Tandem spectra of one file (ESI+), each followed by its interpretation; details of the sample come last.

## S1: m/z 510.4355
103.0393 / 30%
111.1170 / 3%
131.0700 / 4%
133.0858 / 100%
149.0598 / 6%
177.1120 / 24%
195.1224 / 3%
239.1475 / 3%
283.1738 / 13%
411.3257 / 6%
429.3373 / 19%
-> Low-mass fragments fit 133.0858 C6H13O3+, 103.0393 C4H7O3+. Often a marker: 133.0858 (polyethylene glycol unit); isomers are possible. No confident formula. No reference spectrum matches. It comes off at 6.4 min.

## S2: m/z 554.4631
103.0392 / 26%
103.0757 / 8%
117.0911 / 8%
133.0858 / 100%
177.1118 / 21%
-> Low-mass fragments fit 133.0858 C6H13O3+, 117.0911 C6H13O2+, 103.0757 C5H11O2+, 103.0392 C4H7O3+. Often a marker: 133.0858 (polyethylene glycol unit); isomers are possible. No confident formula. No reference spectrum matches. It comes off at 6.4 min.

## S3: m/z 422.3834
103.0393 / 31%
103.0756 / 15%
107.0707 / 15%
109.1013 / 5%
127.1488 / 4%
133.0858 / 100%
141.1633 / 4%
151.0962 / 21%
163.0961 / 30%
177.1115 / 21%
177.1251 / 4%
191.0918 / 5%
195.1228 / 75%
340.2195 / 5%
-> Low-mass fragments fit 133.0858 C6H13O3+, 109.1013 C8H13+, 107.0707 C4H11O3+, 103.0756 C5H11O2+, 103.0393 C4H7O3+. Often a marker: 133.0858 (polyethylene glycol unit); isomers are possible. No confident formula. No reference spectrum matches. It comes off at 6.4 min.

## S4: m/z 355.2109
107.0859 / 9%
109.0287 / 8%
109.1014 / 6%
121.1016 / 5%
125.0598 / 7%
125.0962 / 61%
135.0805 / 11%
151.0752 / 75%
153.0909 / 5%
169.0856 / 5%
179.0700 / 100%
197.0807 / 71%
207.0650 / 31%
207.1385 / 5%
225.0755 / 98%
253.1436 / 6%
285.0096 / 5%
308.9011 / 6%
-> Low-mass fragments fit 135.0805 C9H11O+, 125.0962 C8H13O+, 125.0598 C7H9O2+, 109.1014 C8H13+, 109.0287 C6H5O2+, 107.0859 C8H11+. No confident formula. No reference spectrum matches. It comes off at 6.4 min.

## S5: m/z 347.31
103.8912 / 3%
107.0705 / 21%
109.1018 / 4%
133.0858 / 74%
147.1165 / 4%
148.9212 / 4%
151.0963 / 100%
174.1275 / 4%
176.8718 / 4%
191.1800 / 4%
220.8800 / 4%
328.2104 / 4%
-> Low-mass fragments fit 133.0858 C6H13O3+, 107.0705 C4H11O3+. Often a marker: 133.0858 (polyethylene glycol unit); isomers are possible. No confident formula. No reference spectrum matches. It comes off at 6.5 min.

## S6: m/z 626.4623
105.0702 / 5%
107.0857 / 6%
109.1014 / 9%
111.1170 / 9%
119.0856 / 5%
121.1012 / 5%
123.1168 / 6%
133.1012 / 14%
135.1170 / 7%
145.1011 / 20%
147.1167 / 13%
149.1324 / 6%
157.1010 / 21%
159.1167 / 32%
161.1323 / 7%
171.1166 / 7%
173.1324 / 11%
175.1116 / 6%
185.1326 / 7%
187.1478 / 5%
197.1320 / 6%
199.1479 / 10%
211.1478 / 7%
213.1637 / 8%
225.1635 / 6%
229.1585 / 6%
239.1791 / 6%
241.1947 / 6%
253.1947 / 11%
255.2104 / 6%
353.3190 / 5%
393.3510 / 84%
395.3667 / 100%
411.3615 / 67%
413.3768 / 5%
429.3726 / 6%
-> Low-mass fragments fit 173.1324 C13H17+, 171.1166 C13H15+, 161.1323 C12H17+, 159.1167 C12H15+, 157.1010 C12H13+, 149.1324 C11H17+, 147.1167 C11H15+, 145.1011 C11H13+, 135.1170 C10H15+, 133.1012 C10H13+, 123.1168 C9H15+, 111.1170 C8H15+, 109.1014 C8H13+, 107.0857 C8H11+, 105.0702 C8H9+. No confident formula. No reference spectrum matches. It comes off at 6.5 min.

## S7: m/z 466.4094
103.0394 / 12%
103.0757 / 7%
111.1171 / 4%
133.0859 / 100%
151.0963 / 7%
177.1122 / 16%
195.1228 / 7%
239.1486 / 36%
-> Low-mass fragments fit 151.0963 C6H15O4+, 133.0859 C6H13O3+, 103.0757 C5H11O2+, 103.0394 C4H7O3+. Often a marker: 133.0859 (polyethylene glycol unit); isomers are possible. No confident formula. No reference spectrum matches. It comes off at 6.5 min.

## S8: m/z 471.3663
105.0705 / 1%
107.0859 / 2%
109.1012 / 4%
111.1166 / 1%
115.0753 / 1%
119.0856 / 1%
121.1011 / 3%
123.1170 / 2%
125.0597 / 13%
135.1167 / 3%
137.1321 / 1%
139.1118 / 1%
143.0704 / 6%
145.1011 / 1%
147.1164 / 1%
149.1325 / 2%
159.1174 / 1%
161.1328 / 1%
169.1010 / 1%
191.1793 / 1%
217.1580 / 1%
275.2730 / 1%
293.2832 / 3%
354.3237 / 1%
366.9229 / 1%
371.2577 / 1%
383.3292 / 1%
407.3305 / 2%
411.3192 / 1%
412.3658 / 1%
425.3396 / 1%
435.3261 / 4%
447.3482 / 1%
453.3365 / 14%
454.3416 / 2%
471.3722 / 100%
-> Low-mass fragments fit 149.1325 C11H17+, 147.1164 C11H15+, 143.0704 C7H11O3+, 137.1321 C10H17+, 135.1167 C10H15+, 125.0597 C7H9O2+, 123.1170 C9H15+, 119.0856 C9H11+, 115.0753 C6H11O2+, 109.1012 C8H13+, 107.0859 C8H11+. No confident formula. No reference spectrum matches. It comes off at 6.5 min.

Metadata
Listed for the study as a whole: Homo sapiens, Felis catus
Mass spectrometer: qExactive
Preparation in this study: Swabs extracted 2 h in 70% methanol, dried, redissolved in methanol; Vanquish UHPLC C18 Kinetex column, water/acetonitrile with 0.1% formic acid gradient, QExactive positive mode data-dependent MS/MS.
Extract: 70% methanol swab extract
Method: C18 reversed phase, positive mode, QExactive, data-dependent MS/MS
Study: Fermentation Festival Samples GNPS
Repository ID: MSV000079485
